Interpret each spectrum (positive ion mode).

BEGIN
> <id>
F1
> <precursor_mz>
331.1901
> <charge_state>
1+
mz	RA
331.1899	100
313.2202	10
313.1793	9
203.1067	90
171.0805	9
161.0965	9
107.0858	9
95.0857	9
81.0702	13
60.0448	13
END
Tentatively 15-Hydroxy-7-oxodehydroabietic acid, CC(C)(O)c1ccc2c(c1)C(=O)CC1C(C)(C(=O)O)CCCC21C (C20H26O4, [M+H]+). Class: Prenol lipids. Retention 276 s.
Annotated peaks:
- m/z 81.0702 C6H9+
- m/z 95.0857 C7H11+
- m/z 107.0858 C8H11+
- m/z 161.0965 C11H13O+
- m/z 171.0805 C12H11O+
- m/z 203.1067 C13H15O2+
- m/z 313.1793 C20H25O3+ (H2O lost)
- m/z 331.1899 C20H27O4+ (precursor)
Chance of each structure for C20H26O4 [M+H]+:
- 15-Hydroxy-7-oxodehydroabietic acid, CC(C)(O)c1ccc2c(c1)C(=O)CC1C(C)(C(=O)O)CCCC21C: 0.57
- something else: 0.43

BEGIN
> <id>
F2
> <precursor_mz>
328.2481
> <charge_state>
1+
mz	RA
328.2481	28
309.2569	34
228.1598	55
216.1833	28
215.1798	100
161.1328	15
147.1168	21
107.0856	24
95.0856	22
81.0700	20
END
Ion formula probably C18H34NO4+. Retention 303 s.
Annotated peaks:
- m/z 81.0700 C6H9+
- m/z 95.0856 C7H11+
- m/z 107.0856 C8H11+
- m/z 147.1168 C11H15+
- m/z 161.1328 C12H17+
- m/z 215.1798 C16H23+
- m/z 228.1598 C12H22NO3+
- m/z 328.2481 C18H34NO4+ (precursor)
Chance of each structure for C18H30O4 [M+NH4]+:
- CC(=O)OC1(C)CC(O)C2C(C)(C)CCCC2(C)C1CC=O: 0.15
- something else: 0.85

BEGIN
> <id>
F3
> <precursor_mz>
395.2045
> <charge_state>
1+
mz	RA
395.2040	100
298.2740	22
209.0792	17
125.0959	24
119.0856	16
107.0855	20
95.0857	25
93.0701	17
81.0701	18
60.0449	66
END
Ion formula probably C19H32NaO7+. This ion alone may not settle the call. Retention 318 s.
Annotated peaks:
- m/z 81.0701 C6H9+
- m/z 93.0701 C7H9+
- m/z 95.0857 C7H11+
- m/z 107.0855 C8H11+
- m/z 119.0856 C9H11+
- m/z 209.0792 C9H14NaO4+
- m/z 395.2040 C19H32NaO7+ (precursor)

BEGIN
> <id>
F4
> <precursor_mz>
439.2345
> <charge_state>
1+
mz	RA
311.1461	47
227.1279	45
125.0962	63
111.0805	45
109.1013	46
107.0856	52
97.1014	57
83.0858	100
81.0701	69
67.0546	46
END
Candidate ion formulas, none certain: C23H35O8+ (score 0.25, explains 95%). Low-mass fragments fit 111.0805 C7H11O+, 109.1013 C8H13+, 107.0856 C8H11+, 97.1014 C7H13+, 83.0858 C6H11+, 81.0701 C6H9+, 67.0546 C5H7+. Retention 327 s.

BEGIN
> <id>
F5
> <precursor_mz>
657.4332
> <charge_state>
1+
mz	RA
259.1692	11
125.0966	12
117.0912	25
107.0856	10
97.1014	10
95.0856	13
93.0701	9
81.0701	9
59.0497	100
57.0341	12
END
Candidate ion formulas, none certain: C32H66O11P+ (score 0.14, explains 100%); C37H62NaO8+ (score 0.13, explains 100%). Low-mass fragments fit 117.0912 C6H13O2+, 107.0856 C8H11+, 97.1014 C7H13+, 95.0856 C7H11+, 93.0701 C7H9+, 81.0701 C6H9+, 59.0497 C3H7O+, 57.0341 C3H5O+. Retention 329 s.

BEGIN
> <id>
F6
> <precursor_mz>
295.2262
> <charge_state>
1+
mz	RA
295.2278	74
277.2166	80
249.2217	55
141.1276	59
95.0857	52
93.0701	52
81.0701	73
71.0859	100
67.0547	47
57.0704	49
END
C18H31O3+; most likely C18H30O3 as [M+H]+. No structure assigned. Retention 347 s.
Annotated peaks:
- m/z 57.0704 C4H9+
- m/z 67.0547 C5H7+
- m/z 71.0859 C5H11+
- m/z 81.0701 C6H9+
- m/z 93.0701 C7H9+
- m/z 95.0857 C7H11+
- m/z 141.1276 C9H17O+
- m/z 249.2217 C17H29O+ (CH2O2 lost)
- m/z 277.2166 C18H29O2+ (H2O lost)
- m/z 295.2278 C18H31O3+ (precursor)

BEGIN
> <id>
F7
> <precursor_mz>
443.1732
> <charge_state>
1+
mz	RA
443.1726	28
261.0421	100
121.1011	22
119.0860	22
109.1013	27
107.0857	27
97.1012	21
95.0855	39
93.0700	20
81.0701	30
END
Candidate ion formulas, none certain: C21H31O8S+ (score 0.77, explains 100%); C23H28N2O5P+ (score 0.15, explains 100%). Top candidate: [M+H]+ of C21H30O8S. Assuming C21H31O8S+: fragments: 261.0421 C10H13O6S+, 119.0860 C9H11+, 109.1013 C8H13+, 107.0857 C8H11+, 97.1012 C7H13+, 95.0855 C7H11+, 93.0700 C7H9+, 81.0701 C6H9+. Retention 356 s.

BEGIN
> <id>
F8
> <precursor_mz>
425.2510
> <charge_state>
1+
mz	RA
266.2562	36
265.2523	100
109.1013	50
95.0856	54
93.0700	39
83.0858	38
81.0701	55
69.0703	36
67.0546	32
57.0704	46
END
Candidate ion formulas, none certain: C21H38NaO7+ (score 0.20, explains 95%). Low-mass fragments fit 109.1013 C8H13+, 95.0856 C7H11+, 93.0700 C7H9+, 83.0858 C6H11+, 81.0701 C6H9+, 69.0703 C5H9+, 67.0546 C5H7+, 57.0704 C4H9+. Retention 368 s.

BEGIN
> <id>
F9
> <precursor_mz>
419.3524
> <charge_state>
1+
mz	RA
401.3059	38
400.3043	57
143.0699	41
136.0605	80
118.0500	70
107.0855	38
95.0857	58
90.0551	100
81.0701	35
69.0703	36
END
Ion formula probably C27H47O3+. Retention 384 s.
Annotated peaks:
- m/z 69.0703 C5H9+
- m/z 81.0701 C6H9+
- m/z 95.0857 C7H11+
- m/z 107.0855 C8H11+
- m/z 143.0699 C7H11O3+
Chance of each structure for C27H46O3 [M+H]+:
- 7alpha,25-dihydroxycholesterol, CC(CCCC(C)(C)O)C1CCC2C3C(O)C=C4CC(O)CCC4(C)C3CCC12C: 0.25
- cholestan-6-oxo-3,5-diol (LMST01010126), CC(C)CCCC(C)C1CCC2C3CC(=O)C4(O)CC(O)CCC4(C)C3CCC12C: 0.03
- something else: 0.72

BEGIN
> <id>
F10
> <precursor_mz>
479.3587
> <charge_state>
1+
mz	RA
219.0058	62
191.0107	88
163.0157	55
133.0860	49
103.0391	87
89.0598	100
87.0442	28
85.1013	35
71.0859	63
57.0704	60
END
C25H51O8+; most likely C25H50O8 as [M+H]+. No structure assigned. Retention 444 s.
Annotated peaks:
- m/z 57.0704 C4H9+
- m/z 71.0859 C5H11+
- m/z 85.1013 C6H13+
- m/z 87.0442 C4H7O2+
- m/z 89.0598 C4H9O2+
- m/z 103.0391 C4H7O3+
- m/z 133.0860 C6H13O3+
Chance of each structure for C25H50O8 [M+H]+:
- CCCCCCCCCCCCCOCCOCCOCCOCCOCCOCC(=O)O: 0.10
- CCCCCCCCCCCCCOC(=O)COCCOCCOCCOCCOCCO (in silico): 0.04
- something else: 0.86

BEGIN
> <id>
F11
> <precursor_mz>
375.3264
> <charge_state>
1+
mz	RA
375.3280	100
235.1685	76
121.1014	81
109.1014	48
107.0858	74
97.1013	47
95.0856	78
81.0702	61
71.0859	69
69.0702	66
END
Candidate ion formulas, none certain: C25H43O2+ (score 0.88, explains 100%). Assuming C25H43O2+: fragment formulas: 235.1685 C15H23O2+, 109.1014 C8H13+, 107.0858 C8H11+, 97.1013 C7H13+, 95.0856 C7H11+, 81.0702 C6H9+, 71.0859 C5H11+, 69.0702 C5H9+. Retention 487 s.

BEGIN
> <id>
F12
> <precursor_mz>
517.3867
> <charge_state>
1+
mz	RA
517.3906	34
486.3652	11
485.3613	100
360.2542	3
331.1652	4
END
Ion formula probably C30H54NaO5+. Retention 537 s.
Annotated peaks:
- m/z 485.3613 C29H50NaO4+ (CH4O lost)
- m/z 517.3906 C30H54NaO5+ (precursor)
Chance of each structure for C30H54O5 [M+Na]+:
- COC(C)(C)CCCC(O)C1CCC2(C)C1C(O)CC1C3(C)CCC(O)C(C)(C)C3C(O)CC12C: 0.10
- something else: 0.90

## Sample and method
Species: Homo sapiens
MS platform: Q Exactive
Preparation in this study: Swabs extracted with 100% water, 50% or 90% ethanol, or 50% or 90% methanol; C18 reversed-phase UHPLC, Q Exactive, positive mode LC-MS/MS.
Method: C18 RP-UHPLC Q Exactive positive
Extract: 90% ethanol
Swab type: S3
Material: feces
Dataset: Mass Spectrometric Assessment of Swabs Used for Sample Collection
